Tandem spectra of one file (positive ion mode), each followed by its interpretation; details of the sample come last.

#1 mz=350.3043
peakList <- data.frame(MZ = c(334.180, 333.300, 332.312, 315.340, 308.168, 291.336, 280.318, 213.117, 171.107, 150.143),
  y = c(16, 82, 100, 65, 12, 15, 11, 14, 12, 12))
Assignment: Best ion formula, uncertain: C22H40NO2+. Some main peaks are unassigned, so the spectrum may be mixed. Eluted at 26.7 min.

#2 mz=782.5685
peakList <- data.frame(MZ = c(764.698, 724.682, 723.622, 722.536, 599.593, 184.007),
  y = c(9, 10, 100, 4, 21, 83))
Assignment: Best ion formula, uncertain: C44H81NO8P+. This scan alone may not settle the call. Some main peaks are unassigned, so the spectrum may be mixed. Eluted at 26.8 min.

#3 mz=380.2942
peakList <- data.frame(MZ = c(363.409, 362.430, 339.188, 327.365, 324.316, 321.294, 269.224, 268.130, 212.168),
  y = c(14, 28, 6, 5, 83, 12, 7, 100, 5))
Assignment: Ion formula C26H38NO+; adduct and structure open. This scan alone may not settle the call. Some main peaks are unassigned, so the spectrum may be mixed. Eluted at 27.0 min.

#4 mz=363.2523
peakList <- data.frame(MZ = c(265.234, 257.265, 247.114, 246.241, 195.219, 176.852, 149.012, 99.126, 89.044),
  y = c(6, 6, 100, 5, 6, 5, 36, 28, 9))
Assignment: Ion formula C22H35O4+; adduct and structure open. This scan alone may not settle the call. Some main peaks are unassigned, so the spectrum may be mixed. Eluted at 27.3 min.

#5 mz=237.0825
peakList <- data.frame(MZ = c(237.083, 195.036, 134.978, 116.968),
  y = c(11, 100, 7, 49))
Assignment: Reads as calcium adduct ion (CaC8H21O3S+). (p = 0.93). Eluted at 27.3 min.

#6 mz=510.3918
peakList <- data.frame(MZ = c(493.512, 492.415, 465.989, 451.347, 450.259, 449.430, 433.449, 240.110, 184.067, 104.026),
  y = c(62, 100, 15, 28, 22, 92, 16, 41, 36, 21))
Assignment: Ion formula C26H57NO6P+; adduct and structure open. This scan alone may not settle the call. Some main peaks are unassigned, so the spectrum may be mixed. Eluted at 27.4 min.

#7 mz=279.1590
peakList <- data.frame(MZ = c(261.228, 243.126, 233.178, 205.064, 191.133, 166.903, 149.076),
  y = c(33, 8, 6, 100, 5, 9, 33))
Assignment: Ion formula C16H23O4+; adduct and structure open. This scan alone may not settle the call. Some main peaks are unassigned, so the spectrum may be mixed. Eluted at 27.4 min.

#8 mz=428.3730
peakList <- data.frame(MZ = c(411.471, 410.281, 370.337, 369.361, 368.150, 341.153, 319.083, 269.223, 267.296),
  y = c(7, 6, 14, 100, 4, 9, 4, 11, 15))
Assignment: Best ion formula, uncertain: C25H50NO4+. (p = 0.80). Eluted at 27.6 min.

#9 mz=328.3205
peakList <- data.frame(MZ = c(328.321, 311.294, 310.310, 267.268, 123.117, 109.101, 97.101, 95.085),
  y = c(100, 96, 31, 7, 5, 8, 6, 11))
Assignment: [M+H]+ of C20H41NO2; probably NAE 18:0, CCCCCCCCCCCCCCCCCC(=O)NCCO or a near isomer. Likely class: Organonitrogen compounds. (p = 0.70). Eluted at 27.7 min.
Fragment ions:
  95.085 = C7H11+
  97.101 = C7H13+
  109.101 = C8H13+
  123.117 = C9H15+
  267.268 = C18H35O+ loss of C2H7NO
  310.310 = C20H40NO+ loss of H2O
  311.294 = C20H39O2+ loss of NH3
  328.321 = precursor
Candidates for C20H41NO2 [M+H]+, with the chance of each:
  NAE 18:0, CCCCCCCCCCCCCCCCCC(=O)NCCO, p=0.70
  not listed, p=0.30

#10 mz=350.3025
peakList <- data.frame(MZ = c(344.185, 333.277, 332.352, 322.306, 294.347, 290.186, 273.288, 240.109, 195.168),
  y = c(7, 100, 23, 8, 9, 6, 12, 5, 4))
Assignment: Best ion formula, uncertain: C20H41NNaO2+. This ion alone may not settle the call. (p = 0.76). Eluted at 27.7 min.
Fragment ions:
  322.306 = C19H41NNaO+ loss of CO
  333.277 = C20H38NaO2+ loss of NH3

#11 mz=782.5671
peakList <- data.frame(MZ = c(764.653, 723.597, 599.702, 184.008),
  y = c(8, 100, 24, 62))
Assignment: Best ion formula, uncertain: C44H81NO8P+. Eluted at 27.8 min.

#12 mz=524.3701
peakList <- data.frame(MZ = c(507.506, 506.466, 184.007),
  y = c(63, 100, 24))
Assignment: Ion formula C26H55NO7P+; adduct and structure open. Some main peaks are unassigned, so the spectrum may be mixed. Eluted at 28.2 min.

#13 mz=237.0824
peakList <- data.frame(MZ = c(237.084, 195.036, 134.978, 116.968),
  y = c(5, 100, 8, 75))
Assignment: Reads as calcium adduct ion (CaC8H21O3S+). (p = 0.93). Eluted at 28.3 min.

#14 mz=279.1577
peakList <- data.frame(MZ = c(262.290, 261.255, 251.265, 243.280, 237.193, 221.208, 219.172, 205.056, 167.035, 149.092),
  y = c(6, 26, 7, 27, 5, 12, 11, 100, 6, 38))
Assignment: Best ion formula, uncertain: C16H23O4+. This scan alone may not settle the call. Some main peaks are unassigned, so the spectrum may be mixed. Eluted at 28.5 min.

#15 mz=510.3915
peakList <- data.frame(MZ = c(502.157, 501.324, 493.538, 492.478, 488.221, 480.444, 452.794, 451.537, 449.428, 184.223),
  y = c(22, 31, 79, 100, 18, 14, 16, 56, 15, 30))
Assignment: Ion formula C26H57NO6P+; adduct and structure open. This scan alone may not settle the call. Some main peaks are unassigned, so the spectrum may be mixed. Eluted at 28.5 min.

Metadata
Organism or sample type: Papio anubis
Instrument: LTQ Orbitrap Velos (Thermo Scientific)
Sample: material: fetal cardiac tissue
Data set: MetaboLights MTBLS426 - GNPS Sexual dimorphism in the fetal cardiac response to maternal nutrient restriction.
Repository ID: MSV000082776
